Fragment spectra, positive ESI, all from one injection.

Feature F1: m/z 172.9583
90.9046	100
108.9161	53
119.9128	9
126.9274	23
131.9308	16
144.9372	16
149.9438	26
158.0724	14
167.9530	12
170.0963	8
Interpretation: Likely inorganic or metal-containing ion. Observed at 325 s.

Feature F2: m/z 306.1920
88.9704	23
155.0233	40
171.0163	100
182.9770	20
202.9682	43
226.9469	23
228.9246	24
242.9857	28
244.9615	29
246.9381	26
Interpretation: Best ion formula, uncertain: C14H28NO6+. This spectrum alone may not be enough to confirm it. Some main peaks are unassigned, so the spectrum may be mixed. Observed at 325 s.

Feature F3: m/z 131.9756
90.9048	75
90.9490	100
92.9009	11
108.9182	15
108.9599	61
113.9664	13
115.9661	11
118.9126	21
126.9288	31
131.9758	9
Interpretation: Likely inorganic or metal-containing ion. Observed at 326 s.

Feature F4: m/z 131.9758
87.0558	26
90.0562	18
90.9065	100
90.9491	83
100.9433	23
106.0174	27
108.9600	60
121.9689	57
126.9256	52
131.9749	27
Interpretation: Likely inorganic or metal-containing ion. Observed at 327 s.

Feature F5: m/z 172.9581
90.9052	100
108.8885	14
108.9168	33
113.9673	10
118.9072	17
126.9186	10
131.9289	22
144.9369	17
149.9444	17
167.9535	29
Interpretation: Likely inorganic or metal-containing ion. Observed at 327 s.

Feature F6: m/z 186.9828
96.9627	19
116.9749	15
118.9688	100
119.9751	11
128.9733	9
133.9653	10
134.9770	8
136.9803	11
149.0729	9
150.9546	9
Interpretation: Ranked ion formulas (unconfirmed): C5H3N2O4S+ (score 0.08, explains 48%). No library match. Observed at 327 s.

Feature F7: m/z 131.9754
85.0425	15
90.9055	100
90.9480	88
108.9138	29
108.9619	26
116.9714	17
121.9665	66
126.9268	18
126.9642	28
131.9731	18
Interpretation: Likely inorganic or metal-containing ion. Observed at 328 s.

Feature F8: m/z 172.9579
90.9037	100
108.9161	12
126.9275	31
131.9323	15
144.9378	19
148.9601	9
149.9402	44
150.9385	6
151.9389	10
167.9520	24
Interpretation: Likely inorganic or metal-containing ion. Observed at 328 s.

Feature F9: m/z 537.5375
281.2946	14	C18H37N2+
282.2813	100	C18H36NO+
283.2842	19
299.3057	6	C18H39N2O+
537.5366	4	C34H69N2O2+ (precursor)
Interpretation: Tentatively N-[2-(hexadecanoylamino)ethyl]hexadecanamide, CCCCCCCCCCCCCCCC(=O)NCCNC(=O)CCCCCCCCCCCCCCC or a related isomer (C34H68N2O2, [M+H]+). Observed at 332 s.
Chance of each structure for C34H68N2O2 [M+H]+: N-[2-(hexadecanoylamino)ethyl]hexadecanamide, CCCCCCCCCCCCCCCC(=O)NCCNC(=O)CCCCCCCCCCCCCCC: 0.68 | not listed: 0.32

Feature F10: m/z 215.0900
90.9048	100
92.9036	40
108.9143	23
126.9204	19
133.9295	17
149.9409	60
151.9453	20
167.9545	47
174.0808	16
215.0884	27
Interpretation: Likely inorganic or metal-containing ion. This scan alone may not settle the call. Observed at 332 s.

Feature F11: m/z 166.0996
82.0660	6	C5H8N+
83.0620	28	C4H7N2+
84.0449	13	C4H6NO+
106.0645	4
108.0641	5
124.0882	100	C6H10N3+
125.0866	6
142.9679	6
148.0874	8	C8H10N3+
166.0990	13	C8H12N3O+ (precursor)
Interpretation: C8H12N3O+; most likely C8H11N3O as [M+H]+. No structure assigned. Observed at 333 s.
Chance of each structure for C8H11N3O [M+H]+: N-(2,4-diaminophenyl)acetamide, CC(=O)Nc1ccc(N)cc1N: 0.06 | CC(=O)Nc1ccc(C)c(N)n1 (in silico): 0.05 | CC(=O)Nc1nc(N)ccc1C (in silico): 0.04 | CC(=O)Nc1cc(C)cc(N)n1 (in silico): 0.04 | not listed: 0.81

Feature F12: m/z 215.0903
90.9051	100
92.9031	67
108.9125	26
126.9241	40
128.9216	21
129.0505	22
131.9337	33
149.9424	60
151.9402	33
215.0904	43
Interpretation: Likely inorganic or metal-containing ion. This scan alone may not settle the call. Observed at 334 s.

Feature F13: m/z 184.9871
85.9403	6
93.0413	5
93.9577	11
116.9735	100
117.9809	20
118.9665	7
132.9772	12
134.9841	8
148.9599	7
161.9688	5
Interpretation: Likely inorganic or metal-containing ion. This scan alone may not settle the call. Observed at 335 s.

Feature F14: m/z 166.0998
83.0608	14	C4H7N2+
104.0340	5
120.0830	5
122.1021	6
123.0435	6
124.0887	100	C6H10N3+
125.0926	7
148.0840	6
152.9559	5
166.0990	11	C8H12N3O+ (precursor)
Interpretation: C8H12N3O+; most likely C8H11N3O as [M+H]+. No structure assigned. This scan alone may not settle the call. Observed at 335 s.

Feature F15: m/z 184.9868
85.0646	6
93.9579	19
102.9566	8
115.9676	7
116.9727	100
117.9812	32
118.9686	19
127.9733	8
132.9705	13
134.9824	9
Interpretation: Likely inorganic or metal-containing ion. This scan alone may not settle the call. Observed at 336 s.

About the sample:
Acquired on: maXis
Preparation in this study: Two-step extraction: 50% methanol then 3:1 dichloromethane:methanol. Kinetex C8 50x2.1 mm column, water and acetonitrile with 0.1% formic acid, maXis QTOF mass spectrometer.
Run type: pooled QC
Title: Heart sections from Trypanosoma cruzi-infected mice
